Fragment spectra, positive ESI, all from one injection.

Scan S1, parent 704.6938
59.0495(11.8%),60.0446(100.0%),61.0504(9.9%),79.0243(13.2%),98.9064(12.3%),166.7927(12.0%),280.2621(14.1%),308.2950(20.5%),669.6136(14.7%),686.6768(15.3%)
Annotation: Tentative formulas, best first: C46H90NO3+, score 0.46. Small ions: 60.0446 C2H6NO+, 59.0495 C3H7O+.

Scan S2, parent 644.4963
52.0449(7.3%),89.0599(68.7%) C4H9O2+,133.0861(100.0%) C6H13O3+,177.1125(31.5%) C8H17O4+,237.9779(8.7%),277.0179(9.3%),459.2801(30.8%) C20H43O11+,516.3944(10.5%),541.5649(8.2%)
Annotation: C32H70NO11+; most likely C32H66O11 as [M+NH4]+. No structure assigned. Class: Organooxygen compounds. Estimated probability 0.87.
Structure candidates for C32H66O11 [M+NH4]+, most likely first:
CCCCCCCCCCCCOCCOCCOCCOCCOCCOCCOCCOCCOCCOCCO 37%
CC(C)CC(C)CC(CC(C)C)OCCOCCOCCOCCOCCOCCOCCOCCOCCOCCO 6%
CCCCCCCCCCC(C)OCCOCCOCCOCCOCCOCCOCCOCCOCCOCCO (in silico) 4%
something else 53%

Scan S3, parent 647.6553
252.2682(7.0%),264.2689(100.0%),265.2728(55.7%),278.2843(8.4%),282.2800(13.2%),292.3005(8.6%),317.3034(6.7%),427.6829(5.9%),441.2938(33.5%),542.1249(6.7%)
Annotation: A weak lead: Cer 43:1;O2, C43H85NO3, [M+H-H2O]+. What was isolated is the M+1 isotope of that ion. Estimated probability 0.58.

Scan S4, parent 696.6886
60.0448(38.0%) C2H6NO+,126.1365(8.0%),191.9492(7.6%),310.3110(34.8%) C20H40NO+,328.3225(11.5%) C20H42NO2+,660.6669(11.5%) C44H86NO2+ (2 H2O lost),678.6756(100.0%) C44H88NO3+ (H2O lost),696.6809(13.5%) C44H90NO4+ (precursor)
Annotation: A weak lead: Cer 44:0;O3, C44H89NO4, [M+H]+. Estimated probability 0.51.

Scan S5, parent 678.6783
60.0446(3.4%),142.9554(3.5%),266.2846(3.5%),284.2963(8.5%) C18H38NO+,294.3168(6.9%) C20H40N+,302.3072(3.9%),312.3275(15.6%) C20H42NO+,660.6644(100.0%) C44H86NO2+ (H2O lost)
Annotation: A weak lead: Cer 44:1;O2, C44H87NO3, [M+H]+. Estimated probability 0.58.

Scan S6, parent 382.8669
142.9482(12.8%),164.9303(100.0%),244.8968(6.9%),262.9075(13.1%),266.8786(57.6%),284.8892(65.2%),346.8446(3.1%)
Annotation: Likely inorganic or metal-containing ion. Estimated probability 0.80.

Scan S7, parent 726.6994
59.0495(10.1%) C3H7O+,60.0448(20.1%) C2H6NO+,76.0525(9.5%),152.8615(8.5%),310.3103(12.0%) C20H40NO+,347.2115(10.8%),406.1730(10.6%),502.3773(9.8%),690.6730(16.8%),708.6844(100.0%) C45H90NO4+ (H2O lost)
Annotation: C45H92NO5+; most likely C45H91NO5 as [M+H]+. No structure assigned. Class: Sphingolipids. Estimated probability 0.86.

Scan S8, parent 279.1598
57.0703(3.5%),149.0236(100.0%) C8H5O3+,180.9046(3.4%)
Annotation: C16H23O4+; most likely C16H22O4 as [M+H]+. No structure assigned. Class: Benzene and substituted derivatives. Estimated probability 0.77.
Structure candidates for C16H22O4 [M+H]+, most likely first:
Dibutyl phthalate, CCCCOC(=O)c1ccccc1C(=O)OCCCC 44%
Octyl hydrogen phthalate, CCCCCCCCOC(=O)c1ccccc1C(=O)O 10%
Diisobutyl phthalate, CC(C)COC(=O)c1ccccc1C(=O)OCC(C)C 6%
Butyl isobutyl phthalate, CCCCOC(=O)c1ccccc1C(=O)OCC(C)C 4%
something else 36%

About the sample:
Organism: Homo sapiens
Instrument: Thermo Q Exactive Orbitrap
This injection: extract: butanol-methanol 1:1; strain: 22Rv1; material: prostate cancer cells; genotype: wild type control; condition: 22rv1_CTL; chromatography: Reversed phase; Acquity CSH C18 (100 x 2.1mm, 1.7um)
Project: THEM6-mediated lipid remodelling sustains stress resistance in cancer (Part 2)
